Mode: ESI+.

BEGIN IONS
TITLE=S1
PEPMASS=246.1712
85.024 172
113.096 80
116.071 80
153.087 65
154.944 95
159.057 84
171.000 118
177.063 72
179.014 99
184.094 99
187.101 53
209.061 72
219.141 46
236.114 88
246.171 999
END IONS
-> Composition C12H24NO4+; not identified further. A better scan would help confirm this. tR 162 s.

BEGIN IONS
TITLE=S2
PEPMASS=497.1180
101.075 85
112.050 75 C4H6N3O+
119.037 85
132.048 90
136.061 999
159.062 75
177.035 193
270.193 93
348.020 82
348.045 100
348.072 193
423.687 82
428.037 379
437.152 88
439.153 103
464.128 100
489.752 77
497.116 445 C18H22N6O9P+ precursor
END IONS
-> Tentative composition C18H22N6O9P+. tR 163 s.
Structure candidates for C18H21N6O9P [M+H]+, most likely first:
2-Amino-3-hydroxy-4-methylbenzoyl-AMP, Cc1ccc(C(=O)OP(=O)(O)OCC2OC(n3cnc4c(N)ncnc43)C(O)C2O)c(N)c1O, p=49%
something else, p=51%

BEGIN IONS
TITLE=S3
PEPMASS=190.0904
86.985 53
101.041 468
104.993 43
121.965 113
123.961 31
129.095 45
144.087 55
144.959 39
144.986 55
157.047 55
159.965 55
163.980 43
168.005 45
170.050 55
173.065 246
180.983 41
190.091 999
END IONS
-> Tentative composition C8H16NO2S+. A better scan would help confirm this. tR 168 s.

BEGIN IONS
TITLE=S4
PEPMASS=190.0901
88.020 22 C3H6NS+
101.043 136 C5H9S+ (loss of C3H7NO2)
123.047 31 C4H11O2S+ (loss of C4H5N)
130.980 28
144.079 31
151.003 27
173.035 36
173.063 271 C8H13O2S+ (loss of NH3)
173.096 28
190.090 999 C8H16NO2S+ precursor
END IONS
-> Tentative composition C8H16NO2S+. tR 170 s.

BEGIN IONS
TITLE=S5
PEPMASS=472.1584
110.070 109 C5H8N3+
112.052 109
129.101 158
161.048 191
178.073 919
179.074 334
263.054 78
286.178 78
297.110 183
314.056 86
322.995 72
447.734 94
452.246 82
456.235 82
462.884 78
470.142 88
470.283 80
472.158 999 C20H22N7O7+ precursor
END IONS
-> Likely formula C20H21N7O7 ([M+H]+, ion C20H22N7O7+). tR 181 s.
Structure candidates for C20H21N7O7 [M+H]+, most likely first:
10-Formyldihydrofolate, Nc1nc2c(c(=O)[nH]1)N=C(CN(C=O)c1ccc(C(=O)NC(CCC(=O)O)C(=O)O)cc1)CN2, p=46%
something else, p=54%

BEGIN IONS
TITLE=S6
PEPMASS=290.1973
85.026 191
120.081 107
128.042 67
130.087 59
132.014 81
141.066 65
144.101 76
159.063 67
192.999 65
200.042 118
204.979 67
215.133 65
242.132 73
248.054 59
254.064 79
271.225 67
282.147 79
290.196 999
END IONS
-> Small ions: 130.087 C6H12NO2+. tR 192 s.

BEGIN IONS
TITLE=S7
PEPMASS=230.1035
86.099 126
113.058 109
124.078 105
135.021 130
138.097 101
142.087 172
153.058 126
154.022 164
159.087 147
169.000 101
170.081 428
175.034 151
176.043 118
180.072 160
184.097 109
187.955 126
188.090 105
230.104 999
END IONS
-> Tentative composition C10H16NO5+. tR 193 s.

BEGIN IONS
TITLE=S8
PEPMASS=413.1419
86.094 208
129.103 281 C6H13N2O+
136.064 999
143.124 182
185.092 208 C8H13N2O3+
187.104 221
187.143 186
195.109 234 C5H15N4O4+
226.120 229
241.131 173
244.134 251
281.102 190
316.171 260
355.714 160
363.092 173
368.194 169
405.164 186
411.146 208
END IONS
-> Tentatively N6-Threonylcarbamoyladenosine, CC(O)C(NC(=O)Nc1ncnc2c1ncn2C1OC(CO)C(O)C1O)C(=O)O or a related isomer (C15H20N6O8, [M+H]+). A better scan would help confirm this. tR 195 s.
Structure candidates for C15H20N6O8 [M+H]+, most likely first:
N6-Threonylcarbamoyladenosine, CC(O)C(NC(=O)Nc1ncnc2c1ncn2C1OC(CO)C(O)C1O)C(=O)O, p=42%
CC(O)C(NC(=O)Nc1ncnc2c1ncn2C1(CO)OCC(O)C1O)C(=O)O, p=7%
CC(O)C(NC(=O)Nc1ncnc2c1ncn2C1(O)COC(CO)C1O)C(=O)O, p=4%
something else, p=47%

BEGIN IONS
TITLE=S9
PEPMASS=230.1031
96.072 16
100.072 19
124.076 39 C7H10NO+
130.051 15 C5H8NO3+
135.937 16
138.103 15
142.088 39
166.084 16
167.059 21
170.081 319 C8H12NO3+ (loss of C2H4O2)
175.044 34
184.097 44 C9H14NO3+ (loss of CH2O2)
187.075 21
188.087 27
203.072 20
209.050 16
219.756 24
230.102 999 C10H16NO5+ precursor
END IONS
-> Likely formula C10H15NO5 ([M+H]+, ion C10H16NO5+). tR 195 s.

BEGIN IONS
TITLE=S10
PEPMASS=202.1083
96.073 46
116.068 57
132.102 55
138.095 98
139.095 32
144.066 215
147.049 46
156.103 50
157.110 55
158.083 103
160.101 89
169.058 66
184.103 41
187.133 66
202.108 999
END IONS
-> Tentative composition C9H16NO4+. A better scan would help confirm this. tR 196 s.

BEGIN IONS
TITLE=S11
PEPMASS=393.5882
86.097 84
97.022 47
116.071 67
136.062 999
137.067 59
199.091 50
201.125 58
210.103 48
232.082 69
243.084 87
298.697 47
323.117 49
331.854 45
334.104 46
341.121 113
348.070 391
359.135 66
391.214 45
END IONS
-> Small ions: 116.071 C5H10NO2+, 86.097 C5H12N+. tR 196 s.

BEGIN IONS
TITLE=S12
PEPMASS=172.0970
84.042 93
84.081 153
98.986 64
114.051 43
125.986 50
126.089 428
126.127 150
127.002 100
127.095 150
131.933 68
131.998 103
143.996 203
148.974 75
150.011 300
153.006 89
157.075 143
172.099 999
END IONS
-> Small ions: 84.081 C5H10N+. Commonly read as 84.081 (lysine or pipecolate immonium), though other structures fit. tR 200 s.

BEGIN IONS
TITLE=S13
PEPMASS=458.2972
86.096 450 C5H12N+
129.102 146 C6H13N2O+
199.181 360 C11H23N2O+
212.096 114
227.180 482 C17H23+
232.132 750 C14H18NO2+
268.139 111 C11H18N5O3+
326.240 125 C12H32N5O5+
327.700 114
347.872 116
366.682 130
376.667 127
407.215 157
441.226 111
441.355 108
456.283 230
456.739 187
458.293 999 C21H40N5O6+ precursor
END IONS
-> Tentative composition C21H40N5O6+. tR 206 s.

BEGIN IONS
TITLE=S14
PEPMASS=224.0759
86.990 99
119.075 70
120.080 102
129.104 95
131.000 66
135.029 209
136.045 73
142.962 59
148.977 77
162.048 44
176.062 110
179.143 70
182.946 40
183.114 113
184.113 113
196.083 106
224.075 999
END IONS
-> Tentative composition C11H14NO2S+. A better scan would help confirm this. tR 206 s.

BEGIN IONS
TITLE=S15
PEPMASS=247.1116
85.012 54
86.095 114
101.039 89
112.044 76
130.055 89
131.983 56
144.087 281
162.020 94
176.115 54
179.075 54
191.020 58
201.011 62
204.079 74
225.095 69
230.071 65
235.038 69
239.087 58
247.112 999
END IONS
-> Tentative composition C10H19N2O3S+. A better scan would help confirm this. tR 211 s.

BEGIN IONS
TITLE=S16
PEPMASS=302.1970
81.068 51 C6H9+
99.080 229 C6H11O+
116.070 21 C5H10NO2+
122.070 18
130.083 19
144.108 22
157.119 25
159.104 42
170.064 19
211.022 18
243.120 31
267.130 19
279.034 21
279.101 19
285.118 20
286.104 26
293.001 22
302.197 999 C15H28NO5+ precursor
END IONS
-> Tentative composition C15H28NO5+. tR 212 s.

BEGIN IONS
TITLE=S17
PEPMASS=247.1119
84.045 38 C4H6NO+
102.020 37 C3H4NO3+
127.063 35
130.048 71
133.960 34
144.103 164 C7H14NO2+
146.033 49
162.023 144 C5H8NO3S+ (loss of C5H11N)
166.090 34 C6H16NO2S+ (loss of C4H3NO)
174.011 43
174.980 44
175.061 34
177.031 63 C5H9N2O3S+ (loss of C5H10)
206.070 44
211.133 34
212.089 38
230.090 63
247.112 999 C10H19N2O3S+ precursor
END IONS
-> Likely formula C10H18N2O3S ([M+H]+, ion C10H19N2O3S+). A better scan would help confirm this. tR 213 s.

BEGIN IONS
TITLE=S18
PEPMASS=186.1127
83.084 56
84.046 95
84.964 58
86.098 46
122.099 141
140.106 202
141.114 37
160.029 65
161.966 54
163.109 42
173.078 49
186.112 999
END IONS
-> Likely formula C9H15NO3 ([M+H]+, ion C9H16NO3+). tR 221 s.

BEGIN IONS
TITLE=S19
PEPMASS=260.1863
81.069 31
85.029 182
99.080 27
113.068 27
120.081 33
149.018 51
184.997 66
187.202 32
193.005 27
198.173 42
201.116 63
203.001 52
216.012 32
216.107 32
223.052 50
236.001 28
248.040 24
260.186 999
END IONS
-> Composition C13H26NO4+; not identified further. tR 224 s.

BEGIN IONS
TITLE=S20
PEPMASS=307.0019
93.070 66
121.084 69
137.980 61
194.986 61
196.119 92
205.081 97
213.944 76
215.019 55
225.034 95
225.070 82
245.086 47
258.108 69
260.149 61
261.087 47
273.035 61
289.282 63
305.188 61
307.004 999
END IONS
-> Composition C10H9ClN4NaO2S+; not identified further. This ion alone may not settle the call. tR 227 s.

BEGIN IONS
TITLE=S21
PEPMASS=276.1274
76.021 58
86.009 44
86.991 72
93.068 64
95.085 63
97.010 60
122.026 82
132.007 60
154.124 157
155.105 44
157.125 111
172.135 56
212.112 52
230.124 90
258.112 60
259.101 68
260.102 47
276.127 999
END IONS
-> Tentative composition C12H22NO4S+. A better scan would help confirm this. tR 228 s.

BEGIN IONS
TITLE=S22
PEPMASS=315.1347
86.099 35
132.010 61
133.984 42
136.059 47 C4H10NO4+
146.062 36
149.061 329 C9H9O2+
150.063 47
152.819 35
158.059 120 C10H8NO+
159.064 40
162.994 36
170.082 150 C8H12NO3+
176.102 34
179.049 44 C13H7O+
180.001 37
209.077 42
253.144 38
315.134 999 C17H19N2O4+ precursor
END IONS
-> Tentative composition C17H19N2O4+. tR 229 s.

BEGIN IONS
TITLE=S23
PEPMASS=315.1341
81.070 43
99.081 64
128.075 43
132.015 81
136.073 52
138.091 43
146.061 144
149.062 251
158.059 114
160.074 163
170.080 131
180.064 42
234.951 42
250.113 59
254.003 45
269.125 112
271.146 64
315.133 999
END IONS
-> Small ions: 81.070 C6H9+. tR 231 s.

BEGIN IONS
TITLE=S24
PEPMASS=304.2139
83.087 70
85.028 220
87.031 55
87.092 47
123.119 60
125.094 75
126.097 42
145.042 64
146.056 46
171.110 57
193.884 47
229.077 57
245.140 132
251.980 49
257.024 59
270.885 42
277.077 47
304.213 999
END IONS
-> Composition C15H30NO5+; not identified further. A better scan would help confirm this. tR 235 s.

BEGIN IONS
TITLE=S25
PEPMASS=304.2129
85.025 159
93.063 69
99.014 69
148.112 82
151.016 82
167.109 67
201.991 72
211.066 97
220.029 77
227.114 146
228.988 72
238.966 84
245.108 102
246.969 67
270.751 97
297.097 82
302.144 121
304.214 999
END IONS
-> Composition C15H30NO5+; not identified further. A better scan would help confirm this. tR 236 s.

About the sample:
Organism: Mus musculus
Mass spectrometer: Bruker impact HD (Q-TOF)
Time: embryonic day 17.5
Material: fetal liver
Study: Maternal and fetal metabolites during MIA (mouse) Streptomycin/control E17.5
Keywords: microbiome, fetomaternal, pregnancy, antibiotics
Accession: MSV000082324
